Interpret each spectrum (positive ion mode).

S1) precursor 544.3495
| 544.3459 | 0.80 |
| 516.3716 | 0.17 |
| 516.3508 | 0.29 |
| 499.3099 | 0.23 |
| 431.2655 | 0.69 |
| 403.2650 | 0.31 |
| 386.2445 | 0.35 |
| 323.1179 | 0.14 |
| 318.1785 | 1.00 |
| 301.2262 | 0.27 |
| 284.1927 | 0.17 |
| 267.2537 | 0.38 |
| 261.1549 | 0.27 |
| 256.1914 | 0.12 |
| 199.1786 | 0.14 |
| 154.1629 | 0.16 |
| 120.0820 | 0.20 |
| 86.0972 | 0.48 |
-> Best ion formula, uncertain: C29H46N5O5+. Class: Carboxylic acids and derivatives. (p = 0.70). RT 399 s.
Annotated peaks: 544.3459: C29H46N5O5+ (precursor); 516.3508: C28H46N5O4+ (CO lost); 301.2262: C19H29N2O+; 284.1927: C9H26N5O5+; 267.2537: C15H31N4+; 261.1549: C10H21N4O4+; 256.1914: C14H26NO3+; 120.0820: C8H10N+; 86.0972: C5H12N+

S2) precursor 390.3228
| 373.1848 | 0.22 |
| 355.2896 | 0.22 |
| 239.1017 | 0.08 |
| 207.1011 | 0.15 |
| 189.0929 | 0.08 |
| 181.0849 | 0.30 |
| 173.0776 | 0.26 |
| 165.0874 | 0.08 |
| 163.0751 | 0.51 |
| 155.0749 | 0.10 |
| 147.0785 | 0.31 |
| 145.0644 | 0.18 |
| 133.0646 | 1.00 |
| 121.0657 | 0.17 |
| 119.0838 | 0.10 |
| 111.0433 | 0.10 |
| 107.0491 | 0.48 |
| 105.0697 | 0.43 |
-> By mass alone: 121.0657 C8H9O+, 105.0697 C8H9+. Ranked ion formulas (unconfirmed): C21H44NO5+ 0.32. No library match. RT 460 s.

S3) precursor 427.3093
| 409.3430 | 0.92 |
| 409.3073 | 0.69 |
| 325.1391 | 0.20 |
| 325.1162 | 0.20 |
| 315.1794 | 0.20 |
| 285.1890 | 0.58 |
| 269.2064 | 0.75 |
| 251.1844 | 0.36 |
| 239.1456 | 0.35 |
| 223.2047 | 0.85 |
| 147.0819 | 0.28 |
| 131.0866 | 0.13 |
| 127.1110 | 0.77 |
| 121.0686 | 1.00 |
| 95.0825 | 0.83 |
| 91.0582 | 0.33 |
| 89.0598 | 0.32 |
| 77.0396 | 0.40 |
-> By mass alone: 131.0866 C10H11+, 89.0598 C4H9O2+, 77.0396 C6H5+. Formula: undetermined. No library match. RT 437 s.

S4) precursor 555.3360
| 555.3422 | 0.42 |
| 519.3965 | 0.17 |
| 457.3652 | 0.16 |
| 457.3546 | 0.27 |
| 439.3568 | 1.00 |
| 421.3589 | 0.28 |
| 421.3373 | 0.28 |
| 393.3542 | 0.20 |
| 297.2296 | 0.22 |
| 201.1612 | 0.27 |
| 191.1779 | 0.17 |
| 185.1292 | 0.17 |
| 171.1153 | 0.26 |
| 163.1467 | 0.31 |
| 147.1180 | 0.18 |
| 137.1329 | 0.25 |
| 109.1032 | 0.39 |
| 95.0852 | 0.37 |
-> By mass alone: 137.1329 C10H17+. Formula: undetermined. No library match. RT 467 s.

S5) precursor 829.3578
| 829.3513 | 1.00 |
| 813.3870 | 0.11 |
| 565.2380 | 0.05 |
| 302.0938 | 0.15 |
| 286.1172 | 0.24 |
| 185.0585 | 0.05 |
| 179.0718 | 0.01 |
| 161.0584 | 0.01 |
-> Ion C45H58KO12+, likely [M+K]+ of C45H58O12; structure open. This ion alone may not settle the call. (p = 0.72). RT 481 s.
Annotated peaks: 829.3513: C45H58KO12+ (precursor); 179.0718: C10H11O3+; 161.0584: C10H9O2+

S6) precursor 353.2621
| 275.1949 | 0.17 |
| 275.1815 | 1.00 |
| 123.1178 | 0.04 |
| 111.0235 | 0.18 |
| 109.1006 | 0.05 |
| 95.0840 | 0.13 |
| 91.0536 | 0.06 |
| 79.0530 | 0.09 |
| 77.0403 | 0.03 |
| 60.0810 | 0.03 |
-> Ranked ion formulas (unconfirmed): C20H37N2OS+ 0.35. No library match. RT 408 s.

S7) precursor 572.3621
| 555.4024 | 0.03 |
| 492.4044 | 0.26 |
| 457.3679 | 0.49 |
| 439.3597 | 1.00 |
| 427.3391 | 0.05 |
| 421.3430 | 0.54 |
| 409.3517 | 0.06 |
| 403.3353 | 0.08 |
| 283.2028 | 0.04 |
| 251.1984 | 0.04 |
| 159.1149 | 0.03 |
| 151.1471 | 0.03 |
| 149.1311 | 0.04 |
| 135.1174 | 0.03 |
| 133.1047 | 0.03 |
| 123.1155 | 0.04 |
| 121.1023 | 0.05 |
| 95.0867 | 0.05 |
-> Precursor loses SO3 to 492.4044. By mass alone: 121.1023 C9H13+. Formula: undetermined. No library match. RT 467 s.

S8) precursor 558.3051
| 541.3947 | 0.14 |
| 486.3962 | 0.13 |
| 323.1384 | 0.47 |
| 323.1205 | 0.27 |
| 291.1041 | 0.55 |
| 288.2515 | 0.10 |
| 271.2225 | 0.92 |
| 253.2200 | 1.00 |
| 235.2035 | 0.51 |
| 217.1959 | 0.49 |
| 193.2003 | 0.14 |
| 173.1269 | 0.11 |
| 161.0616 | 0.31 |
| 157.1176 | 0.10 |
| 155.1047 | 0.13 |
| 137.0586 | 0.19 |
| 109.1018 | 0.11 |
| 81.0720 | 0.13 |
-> By mass alone: 109.1018 C8H13+. Formula: undetermined. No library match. RT 440 s.

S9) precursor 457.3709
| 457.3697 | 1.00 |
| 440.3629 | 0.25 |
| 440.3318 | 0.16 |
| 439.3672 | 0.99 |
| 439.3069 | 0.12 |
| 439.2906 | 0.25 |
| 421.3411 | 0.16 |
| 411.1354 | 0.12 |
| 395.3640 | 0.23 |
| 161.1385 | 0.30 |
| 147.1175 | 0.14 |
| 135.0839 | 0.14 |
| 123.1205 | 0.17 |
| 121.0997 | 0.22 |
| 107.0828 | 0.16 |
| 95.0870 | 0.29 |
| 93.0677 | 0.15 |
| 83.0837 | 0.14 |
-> By mass alone: 161.1385 C6H17N4O+, 147.1175 C11H15+. Formula: undetermined. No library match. RT 467 s.

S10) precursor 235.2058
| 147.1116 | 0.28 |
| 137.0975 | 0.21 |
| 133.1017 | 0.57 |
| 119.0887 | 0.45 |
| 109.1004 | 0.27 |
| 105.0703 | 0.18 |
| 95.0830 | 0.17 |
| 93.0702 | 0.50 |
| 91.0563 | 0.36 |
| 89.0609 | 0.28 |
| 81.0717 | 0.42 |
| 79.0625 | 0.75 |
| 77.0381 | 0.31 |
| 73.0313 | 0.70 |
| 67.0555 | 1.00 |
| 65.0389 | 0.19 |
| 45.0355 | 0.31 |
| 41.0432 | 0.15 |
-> By mass alone: 137.0975 C9H13O+, 133.1017 C10H13+, 105.0703 C8H9+, 93.0702 C7H9+, 67.0555 C5H7+, 65.0389 C5H5+. Formula: undetermined. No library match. RT 435 s.

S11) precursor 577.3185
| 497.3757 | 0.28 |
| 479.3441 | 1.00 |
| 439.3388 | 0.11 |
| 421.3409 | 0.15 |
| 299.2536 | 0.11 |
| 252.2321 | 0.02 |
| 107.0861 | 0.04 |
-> Precursor loses H3PO4 to 479.3441. Formula: undetermined. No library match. RT 467 s.

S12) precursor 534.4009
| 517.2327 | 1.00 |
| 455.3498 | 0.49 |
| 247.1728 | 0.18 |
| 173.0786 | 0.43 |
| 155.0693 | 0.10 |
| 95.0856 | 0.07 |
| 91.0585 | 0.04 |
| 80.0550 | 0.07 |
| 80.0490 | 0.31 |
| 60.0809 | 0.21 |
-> By mass alone: 95.0856 C7H11+, 60.0809 C3H10N+. Formula: undetermined. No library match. RT 463 s.

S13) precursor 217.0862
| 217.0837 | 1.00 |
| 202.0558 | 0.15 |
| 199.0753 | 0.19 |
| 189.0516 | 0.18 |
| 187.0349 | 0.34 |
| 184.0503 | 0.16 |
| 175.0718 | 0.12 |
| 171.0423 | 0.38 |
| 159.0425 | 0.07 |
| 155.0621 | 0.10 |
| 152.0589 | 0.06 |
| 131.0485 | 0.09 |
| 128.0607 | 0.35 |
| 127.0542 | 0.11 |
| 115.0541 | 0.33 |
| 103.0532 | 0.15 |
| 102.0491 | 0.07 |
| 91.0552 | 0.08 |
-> Precursor loses H2O to 199.0753. By mass alone: 127.0542 C10H7+, 115.0541 C9H7+, 91.0552 C7H7+. Formula: undetermined. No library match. RT 446 s.

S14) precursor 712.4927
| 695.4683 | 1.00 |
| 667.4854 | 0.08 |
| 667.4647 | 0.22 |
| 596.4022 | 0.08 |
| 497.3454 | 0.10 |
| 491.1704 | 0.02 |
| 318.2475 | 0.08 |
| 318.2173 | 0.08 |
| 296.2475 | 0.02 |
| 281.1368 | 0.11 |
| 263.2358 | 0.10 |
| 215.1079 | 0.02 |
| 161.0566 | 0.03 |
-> Precursor loses NH3 to 695.4683. Ranked ion formulas (unconfirmed): C38H70N3O7S+ 0.10. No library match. RT 409 s.

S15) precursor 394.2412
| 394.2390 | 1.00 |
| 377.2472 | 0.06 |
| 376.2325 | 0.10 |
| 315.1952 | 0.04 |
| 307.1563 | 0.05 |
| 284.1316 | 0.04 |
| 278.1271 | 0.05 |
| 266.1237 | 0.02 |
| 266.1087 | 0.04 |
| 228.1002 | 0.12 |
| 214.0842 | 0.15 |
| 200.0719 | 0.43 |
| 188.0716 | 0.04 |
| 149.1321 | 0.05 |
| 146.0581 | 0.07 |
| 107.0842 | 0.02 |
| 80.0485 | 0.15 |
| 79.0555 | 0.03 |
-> Precursor loses H2O to 376.2325. By mass alone: 79.0555 C6H7+. Formula: undetermined. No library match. RT 416 s.

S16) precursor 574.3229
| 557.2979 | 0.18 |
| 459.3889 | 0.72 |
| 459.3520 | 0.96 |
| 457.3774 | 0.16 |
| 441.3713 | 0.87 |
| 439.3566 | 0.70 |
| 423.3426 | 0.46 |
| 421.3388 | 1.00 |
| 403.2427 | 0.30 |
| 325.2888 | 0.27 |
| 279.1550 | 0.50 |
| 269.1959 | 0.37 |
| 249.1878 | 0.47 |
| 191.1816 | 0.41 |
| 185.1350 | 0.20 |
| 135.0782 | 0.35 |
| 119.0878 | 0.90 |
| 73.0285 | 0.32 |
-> Precursor loses NH3 to 557.2979. By mass alone: 73.0285 C3H5O2+. Formula: undetermined. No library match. RT 465 s.

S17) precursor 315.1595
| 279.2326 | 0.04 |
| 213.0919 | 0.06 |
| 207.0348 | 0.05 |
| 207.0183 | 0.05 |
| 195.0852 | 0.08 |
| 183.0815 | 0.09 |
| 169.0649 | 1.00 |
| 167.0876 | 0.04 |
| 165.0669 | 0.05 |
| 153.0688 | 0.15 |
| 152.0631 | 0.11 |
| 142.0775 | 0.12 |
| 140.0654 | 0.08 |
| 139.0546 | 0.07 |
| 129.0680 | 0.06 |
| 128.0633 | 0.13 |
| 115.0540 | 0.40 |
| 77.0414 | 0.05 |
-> Ion C19H23O4+, likely [M+H]+ of C19H22O4; structure open. (p = 0.85). RT 399 s.
Annotated peaks: 213.0919: C14H13O2+; 183.0815: C13H11O+; 169.0649: C12H9O+; 153.0688: C12H9+; 139.0546: C11H7+; 115.0540: C9H7+

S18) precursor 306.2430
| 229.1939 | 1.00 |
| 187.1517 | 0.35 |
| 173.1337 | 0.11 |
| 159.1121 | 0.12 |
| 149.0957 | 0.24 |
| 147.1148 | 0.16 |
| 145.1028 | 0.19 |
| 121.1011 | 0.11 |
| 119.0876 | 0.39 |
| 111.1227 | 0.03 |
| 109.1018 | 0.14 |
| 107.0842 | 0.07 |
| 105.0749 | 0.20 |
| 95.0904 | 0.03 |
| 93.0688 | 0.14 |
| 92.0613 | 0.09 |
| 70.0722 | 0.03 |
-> Best ion formula, uncertain: C19H32NO2+. (p = 0.88). RT 453 s.
Annotated peaks: 229.1939: C17H25+ (C2H7NO2 lost); 173.1337: C13H17+; 149.0957: C10H13O+; 121.1011: C9H13+; 109.1018: C8H13+; 107.0842: C8H11+; 93.0688: C7H9+

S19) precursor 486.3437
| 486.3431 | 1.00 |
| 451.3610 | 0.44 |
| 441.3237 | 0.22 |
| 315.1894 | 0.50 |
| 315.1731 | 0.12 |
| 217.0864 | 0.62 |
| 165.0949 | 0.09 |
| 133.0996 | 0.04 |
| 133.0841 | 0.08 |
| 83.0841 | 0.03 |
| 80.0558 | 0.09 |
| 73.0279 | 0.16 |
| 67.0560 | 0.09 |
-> Best ion formula, uncertain: C26H48NO7+. This spectrum alone may not be enough to confirm it. RT 474 s.

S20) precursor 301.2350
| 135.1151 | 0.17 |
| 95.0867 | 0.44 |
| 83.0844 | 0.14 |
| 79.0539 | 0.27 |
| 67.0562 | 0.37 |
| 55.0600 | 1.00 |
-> Best ion formula, uncertain: C17H33O4+. This ion alone may not settle the call. RT 450 s.

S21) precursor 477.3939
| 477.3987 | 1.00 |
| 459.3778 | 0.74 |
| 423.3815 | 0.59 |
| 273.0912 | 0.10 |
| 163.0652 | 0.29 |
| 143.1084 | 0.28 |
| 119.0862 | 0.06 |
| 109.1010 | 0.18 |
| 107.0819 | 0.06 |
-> By mass alone: 119.0862 C9H11+, 109.1010 C8H13+. Formula: undetermined. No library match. RT 471 s.

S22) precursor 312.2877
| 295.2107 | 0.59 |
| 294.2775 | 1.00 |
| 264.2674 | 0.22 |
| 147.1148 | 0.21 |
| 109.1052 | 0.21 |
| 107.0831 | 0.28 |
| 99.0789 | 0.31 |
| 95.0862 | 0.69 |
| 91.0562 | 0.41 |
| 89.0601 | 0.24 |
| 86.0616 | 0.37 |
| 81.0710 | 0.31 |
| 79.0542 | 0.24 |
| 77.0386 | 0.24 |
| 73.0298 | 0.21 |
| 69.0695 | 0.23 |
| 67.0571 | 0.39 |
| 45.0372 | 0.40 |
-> Best ion formula, uncertain: C19H38NO2+. Much of the strong signal is not assigned to this ion. RT 423 s.

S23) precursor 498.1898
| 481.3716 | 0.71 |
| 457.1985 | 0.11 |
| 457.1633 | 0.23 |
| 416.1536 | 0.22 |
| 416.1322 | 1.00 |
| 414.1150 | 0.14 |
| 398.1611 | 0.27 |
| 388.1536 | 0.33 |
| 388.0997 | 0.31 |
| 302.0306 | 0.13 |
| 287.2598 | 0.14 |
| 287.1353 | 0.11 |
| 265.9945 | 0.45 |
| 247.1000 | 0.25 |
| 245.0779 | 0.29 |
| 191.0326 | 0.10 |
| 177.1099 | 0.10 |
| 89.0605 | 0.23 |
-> By mass alone: 89.0605 C4H9O2+. Formula: undetermined. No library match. RT 460 s.

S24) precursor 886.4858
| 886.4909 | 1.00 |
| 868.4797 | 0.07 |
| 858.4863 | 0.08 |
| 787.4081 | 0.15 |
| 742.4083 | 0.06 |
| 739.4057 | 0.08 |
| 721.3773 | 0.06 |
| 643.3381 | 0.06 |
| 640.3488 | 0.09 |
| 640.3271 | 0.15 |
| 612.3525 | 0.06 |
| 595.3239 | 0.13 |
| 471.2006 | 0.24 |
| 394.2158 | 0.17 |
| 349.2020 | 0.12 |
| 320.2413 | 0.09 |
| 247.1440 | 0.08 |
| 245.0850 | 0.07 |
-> Precursor loses H2O to 868.4797, CO to 858.4863. Formula: undetermined. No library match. RT 425 s.

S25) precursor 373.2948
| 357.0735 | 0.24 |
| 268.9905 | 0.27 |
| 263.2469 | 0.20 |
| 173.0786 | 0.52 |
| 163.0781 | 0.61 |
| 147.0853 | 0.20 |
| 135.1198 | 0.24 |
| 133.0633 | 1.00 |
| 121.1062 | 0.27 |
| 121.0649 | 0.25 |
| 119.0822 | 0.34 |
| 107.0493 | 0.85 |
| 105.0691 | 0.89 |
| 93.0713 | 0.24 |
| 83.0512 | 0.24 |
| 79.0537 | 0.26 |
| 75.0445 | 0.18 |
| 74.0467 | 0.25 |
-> By mass alone: 93.0713 C7H9+, 75.0445 C3H7O2+. Ranked ion formulas (unconfirmed): C21H41O5+ 0.33. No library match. RT 463 s.

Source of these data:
Source given for the study: unidentified soil organisms
Mass spectrometer: TripleTOF 5600
Run details: material: soil; method: positive mode, TripleTOF 5600
Title: Nitrogen deposition soil samples
